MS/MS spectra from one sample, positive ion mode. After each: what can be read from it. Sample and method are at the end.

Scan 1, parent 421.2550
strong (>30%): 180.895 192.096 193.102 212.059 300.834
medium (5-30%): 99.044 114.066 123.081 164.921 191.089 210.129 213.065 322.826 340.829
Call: Fragments with one fitting formula: 123.081 C8H11O+, 114.066 C4H8N3O+. No formula scored well. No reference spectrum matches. Retention 2.3 min.

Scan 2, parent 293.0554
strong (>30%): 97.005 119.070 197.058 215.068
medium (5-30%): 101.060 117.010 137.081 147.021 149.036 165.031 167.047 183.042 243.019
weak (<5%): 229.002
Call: Fragments with one fitting formula: 137.081 C5H13O4+, 119.070 C5H11O3+, 101.060 C5H9O2+. Tentative formulas, best first: C7H19O8P2+ (score 0.25, explains 97%). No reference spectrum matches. Retention 2.3 min.

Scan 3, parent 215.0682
strong (>30%): 97.005 [CH6O3P+] 119.070 [C5H11O3+ (loss of CH5O3P)]
medium (5-30%): 101.060 [C5H9O2+] 137.081 165.031 [C5H10O4P+ (loss of CH6O2)] 168.077 215.069 [precursor]
Call: Ion formula probably C6H16O6P+. Likely class: Organic phosphonic acids and derivatives. Confidence 0.68. Retention 2.3 min.

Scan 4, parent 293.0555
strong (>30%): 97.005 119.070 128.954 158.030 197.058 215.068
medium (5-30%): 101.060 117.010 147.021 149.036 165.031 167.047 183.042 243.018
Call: Fragments with one fitting formula: 119.070 C5H11O3+. Tentative formulas, best first: C7H19O8P2+ (score 0.11, explains 74%). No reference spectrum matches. Retention 2.5 min.

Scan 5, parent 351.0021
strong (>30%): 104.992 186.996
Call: Probably not a sample metabolite as such: salt cluster ion, C8H12O8Na5+. Confidence 0.97. Retention 2.5 min.

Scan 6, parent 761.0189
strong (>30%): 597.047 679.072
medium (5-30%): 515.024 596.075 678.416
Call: Probably not a sample metabolite as such: salt cluster ion, C18H27O18Na10+. This scan alone may not settle the call. Confidence 0.84. Retention 2.6 min.

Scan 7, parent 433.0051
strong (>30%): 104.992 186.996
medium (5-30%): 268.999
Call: Probably not a sample metabolite as such: salt cluster ion, C10H15O10Na6+. Confidence 0.87. Retention 2.7 min.

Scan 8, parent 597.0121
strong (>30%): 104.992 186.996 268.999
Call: Probably not a sample metabolite as such: salt cluster ion, C14H21O14Na8+. Confidence 0.94. Retention 2.7 min.

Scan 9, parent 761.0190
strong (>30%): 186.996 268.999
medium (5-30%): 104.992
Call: Probably not a sample metabolite as such: salt cluster ion, C18H27O18Na10+. Confidence 0.85. Retention 2.8 min.

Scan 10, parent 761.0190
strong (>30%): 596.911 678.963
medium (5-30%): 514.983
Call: Probably not a sample metabolite as such: salt cluster ion, C18H27O18Na10+. This scan alone may not settle the call. Confidence 0.84. Retention 2.8 min.

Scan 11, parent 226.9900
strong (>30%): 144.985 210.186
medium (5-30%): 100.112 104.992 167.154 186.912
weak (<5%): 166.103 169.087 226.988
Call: Likely inorganic or metal-containing ion. This scan alone may not settle the call. Confidence 0.78. Retention 2.8 min.

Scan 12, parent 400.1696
strong (>30%): 352.203 [C21H26N3O2+ (loss of OS)]
medium (5-30%): 269.049
weak (<5%): 221.113
Call: Likely Quetiapine Sulfoxide, [O-][S+]1c2ccccc2N=C(N2CCN(CCOCCO)CC2)c2ccccc21 (C21H25N3O3S, [M+H]+). Confidence 0.81. Retention 2.9 min.
Chance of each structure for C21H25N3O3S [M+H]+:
0.81 Quetiapine Sulfoxide, [O-][S+]1c2ccccc2N=C(N2CCN(CCOCCO)CC2)c2ccccc21
0.19 none of these

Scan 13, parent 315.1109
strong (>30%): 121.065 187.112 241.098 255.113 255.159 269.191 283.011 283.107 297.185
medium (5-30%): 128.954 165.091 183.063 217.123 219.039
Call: Fragments with one fitting formula: 165.091 C10H13O2+, 121.065 C8H9O+. No formula scored well. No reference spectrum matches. Retention 2.9 min.

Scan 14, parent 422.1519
strong (>30%): 374.184 [C21H25N3NaO2+ (loss of OS)] 422.151 [precursor]
Call: Likely Quetiapine Sulfoxide, [O-][S+]1c2ccccc2N=C(N2CCN(CCOCCO)CC2)c2ccccc21 (C21H25N3O3S, [M+Na]+). This ion alone may not settle the call. Confidence 0.76. Retention 3.0 min.

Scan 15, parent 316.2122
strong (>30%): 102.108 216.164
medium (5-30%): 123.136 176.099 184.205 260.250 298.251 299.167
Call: Ion formula probably C16H30NO5+. This scan alone may not settle the call. Much of the strong signal is not assigned to this ion. Retention 3.1 min.

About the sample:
Acquired on: LTQ Velos ETD
Study design: Cerebrospinal fluid from patients with undiagnosed diseases, their relatives and a reference population of people with no known metabolic disease was analysed by lipidomics and metabolomics. Each patient is compared against the reference population to find outlying metabolites and lipids.
Sample: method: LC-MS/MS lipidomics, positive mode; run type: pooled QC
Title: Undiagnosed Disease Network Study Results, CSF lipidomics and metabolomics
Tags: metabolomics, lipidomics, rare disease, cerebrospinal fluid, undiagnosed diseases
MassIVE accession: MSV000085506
